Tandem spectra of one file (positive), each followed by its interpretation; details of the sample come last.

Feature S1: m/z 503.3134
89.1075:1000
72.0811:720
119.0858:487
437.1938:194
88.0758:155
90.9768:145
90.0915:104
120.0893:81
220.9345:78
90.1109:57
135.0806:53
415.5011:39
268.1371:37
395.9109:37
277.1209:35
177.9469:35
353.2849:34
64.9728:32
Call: Small ions: 135.0806 C9H11O+, 119.0858 C9H11+, 90.0915 C4H12NO+, 89.1075 C4H13N2+, 88.0758 C4H10NO+, 72.0811 C4H10N+. No confident formula. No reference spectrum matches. tR 4.8 min.

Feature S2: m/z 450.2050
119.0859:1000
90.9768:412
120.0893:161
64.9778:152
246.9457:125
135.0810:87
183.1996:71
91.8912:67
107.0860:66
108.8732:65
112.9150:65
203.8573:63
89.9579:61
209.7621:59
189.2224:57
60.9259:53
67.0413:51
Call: Small ions: 135.0810 C9H11O+, 119.0859 C9H11+, 107.0860 C8H11+. No confident formula. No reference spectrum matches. tR 5.6 min.

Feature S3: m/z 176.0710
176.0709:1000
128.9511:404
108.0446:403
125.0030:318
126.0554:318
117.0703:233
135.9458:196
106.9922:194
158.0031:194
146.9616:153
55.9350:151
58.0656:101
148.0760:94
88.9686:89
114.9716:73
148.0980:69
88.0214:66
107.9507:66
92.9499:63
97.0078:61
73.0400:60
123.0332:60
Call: Best ion formula, uncertain: C10H10NO2+. tR 2.3 min.

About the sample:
Species: Homo sapiens
Instrument: Q Exactive
Sample metadata: material: serum
Data set: U19 T1000 Serum Untargeted Metabolomics
Tags: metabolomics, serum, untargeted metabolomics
